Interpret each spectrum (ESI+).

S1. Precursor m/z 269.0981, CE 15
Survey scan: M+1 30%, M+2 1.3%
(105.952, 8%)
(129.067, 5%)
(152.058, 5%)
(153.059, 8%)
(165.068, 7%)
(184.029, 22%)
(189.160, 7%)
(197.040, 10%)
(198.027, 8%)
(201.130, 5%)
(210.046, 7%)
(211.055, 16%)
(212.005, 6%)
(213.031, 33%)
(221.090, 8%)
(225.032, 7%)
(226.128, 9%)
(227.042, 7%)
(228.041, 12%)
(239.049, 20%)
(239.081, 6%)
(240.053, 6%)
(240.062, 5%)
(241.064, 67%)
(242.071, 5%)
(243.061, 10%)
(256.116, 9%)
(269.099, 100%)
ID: Ion formula probably C17H17OS+. This scan alone may not settle the call. Some main peaks are unassigned, so the spectrum may be mixed. It comes off at 12.7 min.

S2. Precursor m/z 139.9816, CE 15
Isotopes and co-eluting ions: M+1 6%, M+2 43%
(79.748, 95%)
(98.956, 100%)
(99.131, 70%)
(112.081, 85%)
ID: Reads as inorganic or metal-containing ion. This scan alone may not settle the call. It comes off at 13.0 min.

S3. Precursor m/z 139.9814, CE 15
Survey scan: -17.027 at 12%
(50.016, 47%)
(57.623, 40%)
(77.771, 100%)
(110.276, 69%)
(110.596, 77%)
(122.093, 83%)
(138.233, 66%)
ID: Reads as inorganic or metal-containing ion. This scan alone may not settle the call. It comes off at 13.0 min.

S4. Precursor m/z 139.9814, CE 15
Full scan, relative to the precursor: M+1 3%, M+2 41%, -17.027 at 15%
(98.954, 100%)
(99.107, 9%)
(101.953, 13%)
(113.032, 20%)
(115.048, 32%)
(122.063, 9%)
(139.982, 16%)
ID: Reads as inorganic or metal-containing ion. This scan alone may not settle the call. It comes off at 13.1 min.

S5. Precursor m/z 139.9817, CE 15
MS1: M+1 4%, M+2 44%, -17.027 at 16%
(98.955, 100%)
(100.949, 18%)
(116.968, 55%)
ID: Reads as inorganic or metal-containing ion. This scan alone may not settle the call. It comes off at 13.1 min.

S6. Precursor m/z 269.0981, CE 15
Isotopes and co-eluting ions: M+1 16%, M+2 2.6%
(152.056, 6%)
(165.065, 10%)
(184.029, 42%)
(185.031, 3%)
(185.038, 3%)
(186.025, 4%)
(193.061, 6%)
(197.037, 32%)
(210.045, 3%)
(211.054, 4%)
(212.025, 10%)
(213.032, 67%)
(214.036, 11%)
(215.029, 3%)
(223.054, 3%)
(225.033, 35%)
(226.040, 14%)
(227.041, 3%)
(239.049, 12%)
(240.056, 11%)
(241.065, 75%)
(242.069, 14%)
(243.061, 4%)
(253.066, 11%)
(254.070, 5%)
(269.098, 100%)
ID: Composition C17H17OS+; not identified further. This scan alone may not settle the call. It comes off at 13.3 min.

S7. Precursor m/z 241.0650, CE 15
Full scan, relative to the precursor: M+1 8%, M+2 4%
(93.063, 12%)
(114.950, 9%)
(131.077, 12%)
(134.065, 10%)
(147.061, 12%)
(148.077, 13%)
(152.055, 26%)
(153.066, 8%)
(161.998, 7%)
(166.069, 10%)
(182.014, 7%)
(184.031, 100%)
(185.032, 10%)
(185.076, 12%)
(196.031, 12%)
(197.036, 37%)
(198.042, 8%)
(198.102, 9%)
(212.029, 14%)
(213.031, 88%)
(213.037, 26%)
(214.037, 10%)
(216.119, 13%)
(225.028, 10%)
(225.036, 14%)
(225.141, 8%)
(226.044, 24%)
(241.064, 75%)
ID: Ion formula probably C15H13OS+. This scan alone may not settle the call. Some main peaks are unassigned, so the spectrum may be mixed. It comes off at 13.3 min.

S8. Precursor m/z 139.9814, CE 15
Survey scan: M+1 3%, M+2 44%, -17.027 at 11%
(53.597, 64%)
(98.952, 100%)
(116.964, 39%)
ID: Reads as inorganic or metal-containing ion. This scan alone may not settle the call. It comes off at 13.3 min.

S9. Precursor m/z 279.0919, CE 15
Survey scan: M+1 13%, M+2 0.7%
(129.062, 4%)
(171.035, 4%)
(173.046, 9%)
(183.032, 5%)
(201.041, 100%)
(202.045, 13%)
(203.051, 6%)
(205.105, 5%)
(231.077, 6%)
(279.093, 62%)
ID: [M+H]+ of C18H15OP, probably Triphenylphosphine oxide, O=P(c1ccccc1)(c1ccccc1)c1ccccc1. Some main peaks are unassigned, so the spectrum may be mixed. It comes off at 13.5 min.

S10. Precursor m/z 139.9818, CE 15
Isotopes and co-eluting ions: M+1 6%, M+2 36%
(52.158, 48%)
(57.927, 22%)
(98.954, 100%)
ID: Reads as inorganic or metal-containing ion. This scan alone may not settle the call. It comes off at 13.6 min.

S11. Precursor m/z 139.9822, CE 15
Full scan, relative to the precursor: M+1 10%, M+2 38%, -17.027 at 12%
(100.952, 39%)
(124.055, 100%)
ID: Reads as inorganic or metal-containing ion. This scan alone may not settle the call. It comes off at 13.7 min.

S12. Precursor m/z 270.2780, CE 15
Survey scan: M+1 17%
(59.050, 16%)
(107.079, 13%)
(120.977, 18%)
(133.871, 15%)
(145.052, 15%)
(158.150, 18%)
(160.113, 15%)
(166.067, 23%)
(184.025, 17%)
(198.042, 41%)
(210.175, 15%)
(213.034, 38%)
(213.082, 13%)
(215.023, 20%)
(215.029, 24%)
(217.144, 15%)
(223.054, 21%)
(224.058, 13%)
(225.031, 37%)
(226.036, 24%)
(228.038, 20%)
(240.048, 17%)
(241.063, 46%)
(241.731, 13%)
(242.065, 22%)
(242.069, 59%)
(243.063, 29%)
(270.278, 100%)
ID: No confident formula. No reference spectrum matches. It comes off at 13.7 min.

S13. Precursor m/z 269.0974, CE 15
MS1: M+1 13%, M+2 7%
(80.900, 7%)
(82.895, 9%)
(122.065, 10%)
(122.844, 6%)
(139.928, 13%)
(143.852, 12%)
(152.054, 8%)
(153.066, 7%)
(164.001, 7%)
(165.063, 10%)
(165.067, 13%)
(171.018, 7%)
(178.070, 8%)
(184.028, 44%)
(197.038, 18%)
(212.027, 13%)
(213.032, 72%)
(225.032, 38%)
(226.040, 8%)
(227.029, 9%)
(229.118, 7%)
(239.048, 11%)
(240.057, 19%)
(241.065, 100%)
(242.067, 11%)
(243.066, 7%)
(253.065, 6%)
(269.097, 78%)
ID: Ion formula probably C17H17OS+. This scan alone may not settle the call. Some main peaks are unassigned, so the spectrum may be mixed. It comes off at 14.3 min.

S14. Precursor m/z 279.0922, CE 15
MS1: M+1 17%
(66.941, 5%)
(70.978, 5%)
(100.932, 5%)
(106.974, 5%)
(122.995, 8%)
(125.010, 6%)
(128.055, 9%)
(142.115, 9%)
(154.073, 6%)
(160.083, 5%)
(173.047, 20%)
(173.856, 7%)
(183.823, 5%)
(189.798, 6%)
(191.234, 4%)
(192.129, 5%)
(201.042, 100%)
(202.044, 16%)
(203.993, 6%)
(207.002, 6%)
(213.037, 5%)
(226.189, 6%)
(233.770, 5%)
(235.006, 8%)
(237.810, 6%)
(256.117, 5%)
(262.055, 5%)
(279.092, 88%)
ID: Composition C18H16OP+; not identified further. Some main peaks are unassigned, so the spectrum may be mixed. It comes off at 14.4 min.

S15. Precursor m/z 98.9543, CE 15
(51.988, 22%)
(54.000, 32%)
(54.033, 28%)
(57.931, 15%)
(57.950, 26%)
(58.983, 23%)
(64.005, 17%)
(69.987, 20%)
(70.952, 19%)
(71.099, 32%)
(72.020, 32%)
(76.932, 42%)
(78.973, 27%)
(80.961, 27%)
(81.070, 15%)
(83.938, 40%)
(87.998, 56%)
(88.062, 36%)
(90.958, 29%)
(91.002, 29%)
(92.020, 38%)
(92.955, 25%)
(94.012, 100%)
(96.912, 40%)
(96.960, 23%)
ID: No confident formula. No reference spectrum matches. It comes off at 14.5 min.

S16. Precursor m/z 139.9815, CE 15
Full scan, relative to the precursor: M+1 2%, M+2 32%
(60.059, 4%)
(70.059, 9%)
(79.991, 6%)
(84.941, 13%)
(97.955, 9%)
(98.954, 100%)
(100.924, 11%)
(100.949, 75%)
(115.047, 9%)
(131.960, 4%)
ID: Reads as inorganic or metal-containing ion. This scan alone may not settle the call. It comes off at 14.6 min.

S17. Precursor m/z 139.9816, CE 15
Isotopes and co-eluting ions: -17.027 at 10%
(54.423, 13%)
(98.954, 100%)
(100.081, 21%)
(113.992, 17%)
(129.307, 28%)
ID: Reads as inorganic or metal-containing ion. This scan alone may not settle the call. It comes off at 14.7 min.

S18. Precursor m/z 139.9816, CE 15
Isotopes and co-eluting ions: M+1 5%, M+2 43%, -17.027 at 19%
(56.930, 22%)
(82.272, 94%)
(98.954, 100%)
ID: Reads as inorganic or metal-containing ion. This scan alone may not settle the call. It comes off at 14.7 min.

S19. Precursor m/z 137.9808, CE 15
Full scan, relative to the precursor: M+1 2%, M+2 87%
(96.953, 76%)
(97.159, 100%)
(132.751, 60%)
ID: Reads as inorganic or metal-containing ion. This scan alone may not settle the call. It comes off at 14.8 min.

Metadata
MS platform: Waters SYNAPT G2-S
